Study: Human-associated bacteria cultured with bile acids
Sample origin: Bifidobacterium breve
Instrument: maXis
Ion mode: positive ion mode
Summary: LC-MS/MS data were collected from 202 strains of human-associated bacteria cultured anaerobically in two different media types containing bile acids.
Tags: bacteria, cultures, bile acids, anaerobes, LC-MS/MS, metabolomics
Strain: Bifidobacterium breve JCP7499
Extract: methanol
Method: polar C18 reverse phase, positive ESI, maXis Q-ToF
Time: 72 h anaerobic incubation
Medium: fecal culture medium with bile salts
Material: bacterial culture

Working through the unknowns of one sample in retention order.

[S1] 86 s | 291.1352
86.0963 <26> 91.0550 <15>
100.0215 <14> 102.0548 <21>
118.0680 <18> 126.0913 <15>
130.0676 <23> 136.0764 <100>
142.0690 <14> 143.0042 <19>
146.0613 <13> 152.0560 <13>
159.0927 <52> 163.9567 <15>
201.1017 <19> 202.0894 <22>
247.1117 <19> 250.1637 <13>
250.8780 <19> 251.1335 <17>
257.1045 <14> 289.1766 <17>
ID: Neutral losses: C5H8O4 to 159.0927. By mass alone: 136.0764 C8H10NO+, 102.0548 C4H8NO2+, 91.0550 C7H7+, 86.0963 C5H12N+. Commonly read as 136.0764 (tyrosine immonium), 91.0550 (benzyl or tropylium), 86.0963 (leucine or isoleucine immonium), though other structures fit.

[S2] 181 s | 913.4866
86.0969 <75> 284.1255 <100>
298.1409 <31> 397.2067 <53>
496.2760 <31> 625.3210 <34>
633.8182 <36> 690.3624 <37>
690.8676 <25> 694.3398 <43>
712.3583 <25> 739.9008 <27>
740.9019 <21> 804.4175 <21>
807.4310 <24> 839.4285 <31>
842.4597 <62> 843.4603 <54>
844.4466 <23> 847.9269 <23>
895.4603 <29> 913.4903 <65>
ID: By mass alone: 86.0969 C5H12N+. Commonly read as 86.0969 (leucine or isoleucine immonium), though other structures fit.

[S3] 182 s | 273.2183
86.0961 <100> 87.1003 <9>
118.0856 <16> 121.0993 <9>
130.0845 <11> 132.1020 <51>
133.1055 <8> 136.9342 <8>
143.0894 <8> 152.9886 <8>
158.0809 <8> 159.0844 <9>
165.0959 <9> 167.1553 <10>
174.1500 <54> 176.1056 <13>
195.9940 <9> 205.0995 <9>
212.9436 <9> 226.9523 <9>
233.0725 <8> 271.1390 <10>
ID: The ion is C14H29N2O3+. A better scan would help confirm this. (p = 0.91).
Peak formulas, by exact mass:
86.0961 C5H12N+
118.0856 C5H12NO2+
132.1020 C6H14NO2+
158.0809 C7H12NO3+

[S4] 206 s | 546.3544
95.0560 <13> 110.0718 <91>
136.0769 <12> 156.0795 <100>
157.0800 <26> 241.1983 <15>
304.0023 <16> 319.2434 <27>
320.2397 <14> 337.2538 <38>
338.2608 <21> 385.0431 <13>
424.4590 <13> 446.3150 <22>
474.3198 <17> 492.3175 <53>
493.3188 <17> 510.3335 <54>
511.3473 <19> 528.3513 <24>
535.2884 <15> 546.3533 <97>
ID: The ion is C30H48N3O6+.

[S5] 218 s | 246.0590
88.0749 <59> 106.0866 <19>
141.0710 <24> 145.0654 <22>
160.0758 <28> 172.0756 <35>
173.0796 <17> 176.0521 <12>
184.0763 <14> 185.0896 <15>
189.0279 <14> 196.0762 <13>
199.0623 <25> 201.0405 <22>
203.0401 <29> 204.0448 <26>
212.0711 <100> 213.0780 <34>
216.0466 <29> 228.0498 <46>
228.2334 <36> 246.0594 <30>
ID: Ion C13H12NO2S+, likely [M+H]+ of C13H11NO2S; structure open. A better scan would help confirm this. (p = 0.70).
Peak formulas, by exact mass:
145.0654 C10H9O+
160.0758 C10H10NO+ loss of C3H2OS
172.0756 C11H10NO+ loss of C2H2OS
176.0521 C10H10NS+ loss of C3H2O2
184.0763 C12H10NO+ loss of CH2OS
196.0762 C13H10NO+ loss of H2OS
199.0623 C12H9NO2+•
203.0401 C11H9NOS+•
212.0711 C13H10NO2+ loss of H2S
213.0780 C13H11NO2+•
216.0466 C12H10NOS+ loss of CH2O
246.0594 precursor

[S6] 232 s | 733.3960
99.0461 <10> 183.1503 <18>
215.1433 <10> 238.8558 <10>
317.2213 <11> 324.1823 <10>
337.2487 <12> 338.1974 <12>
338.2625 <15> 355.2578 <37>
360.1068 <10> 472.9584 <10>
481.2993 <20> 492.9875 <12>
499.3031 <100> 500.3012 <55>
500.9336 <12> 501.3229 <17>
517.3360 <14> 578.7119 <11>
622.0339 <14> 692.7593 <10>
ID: Tentative composition C36H61O15+. A better scan would help confirm this. Some main peaks are unassigned, so the spectrum may be mixed.

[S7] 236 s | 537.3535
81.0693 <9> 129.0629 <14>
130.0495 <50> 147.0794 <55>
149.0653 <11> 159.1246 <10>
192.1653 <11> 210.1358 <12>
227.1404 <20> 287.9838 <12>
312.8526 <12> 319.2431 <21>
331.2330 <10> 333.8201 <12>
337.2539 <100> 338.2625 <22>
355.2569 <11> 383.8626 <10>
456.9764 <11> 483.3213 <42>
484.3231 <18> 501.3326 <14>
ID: The ion is C29H49N2O7+.

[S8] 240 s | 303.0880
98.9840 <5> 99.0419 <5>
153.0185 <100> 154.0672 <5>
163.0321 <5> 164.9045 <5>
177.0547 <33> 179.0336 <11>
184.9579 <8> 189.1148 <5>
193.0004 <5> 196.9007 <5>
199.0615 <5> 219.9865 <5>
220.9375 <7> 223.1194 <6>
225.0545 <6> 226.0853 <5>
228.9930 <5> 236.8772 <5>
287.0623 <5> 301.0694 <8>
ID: Ion C16H15O6+, likely [M+H]+ of C16H14O6; structure open. (p = 0.84).
Peak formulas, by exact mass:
153.0185 C7H5O4+
177.0547 C10H9O3+
179.0336 C9H7O4+
225.0545 C14H9O3+ loss of C2H6O3

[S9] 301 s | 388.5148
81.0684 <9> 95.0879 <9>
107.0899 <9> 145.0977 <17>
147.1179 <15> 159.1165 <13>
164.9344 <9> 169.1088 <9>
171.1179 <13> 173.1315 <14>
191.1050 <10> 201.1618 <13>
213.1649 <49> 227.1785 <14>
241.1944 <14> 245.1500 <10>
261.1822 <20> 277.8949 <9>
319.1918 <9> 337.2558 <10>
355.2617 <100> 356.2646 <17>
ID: By mass alone: 159.1165 C12H15+.

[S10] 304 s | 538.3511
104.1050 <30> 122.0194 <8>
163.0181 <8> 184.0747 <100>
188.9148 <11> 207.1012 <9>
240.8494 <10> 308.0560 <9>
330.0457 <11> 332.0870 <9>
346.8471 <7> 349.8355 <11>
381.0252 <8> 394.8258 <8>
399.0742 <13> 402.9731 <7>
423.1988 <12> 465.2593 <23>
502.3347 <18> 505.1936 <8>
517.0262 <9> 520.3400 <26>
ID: A weak lead: LPC 18:1;O, C26H52NO8P, [M+H]+. (p = 0.64).
Peak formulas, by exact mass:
184.0747 C12H10NO+
207.1012 C12H15O3+
465.2593 C22H42O8P+ loss of C4H11N
520.3400 C26H51NO7P+ loss of H2O

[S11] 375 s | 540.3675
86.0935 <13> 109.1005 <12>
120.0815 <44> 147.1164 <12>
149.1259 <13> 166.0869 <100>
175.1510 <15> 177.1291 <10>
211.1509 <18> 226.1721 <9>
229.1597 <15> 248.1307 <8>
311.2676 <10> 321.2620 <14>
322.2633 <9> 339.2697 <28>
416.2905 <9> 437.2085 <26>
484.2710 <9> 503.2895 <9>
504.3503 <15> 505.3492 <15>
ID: Likely Phe-DCA, CC(CCC(=O)NC(Cc1ccccc1)C(=O)O)C1CCC2C3CCC4CC(O)CCC4(C)C3CC(O)C12C or a close isomer (C33H49NO5, [M+H]+). (p = 0.74).
Peak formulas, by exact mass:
109.1005 C8H13+
120.0815 C8H10N+
147.1164 C11H15+
166.0869 C9H12NO2+
229.1597 C16H21O+
321.2620 C17H37O5+
339.2697 C24H35O+
Ranked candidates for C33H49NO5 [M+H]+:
0.30 Phenylalanine conjugated chenodeoxycholic acid, CC(CCC(=O)NC(Cc1ccccc1)C(=O)O)C1CCC2C3C(O)CC4CC(O)CCC4(C)C3CCC12C
0.09 COC(=O)C(NC(=O)CCC(C)C1CCC2C3CCC4CC(O)CCC4(C)C3CC(O)C12C)c1ccccc1
0.07 Phe-DCA, CC(CCC(=O)NC(Cc1ccccc1)C(=O)O)C1CCC2C3CCC4CC(O)CCC4(C)C3CC(O)C12C
0.04 CC(CCC(=O)NC(CC(=O)O)c1ccccc1)C1CCC2C3C(O)CC4CC(O)CCC4(C)C3CCC12C
0.50 other
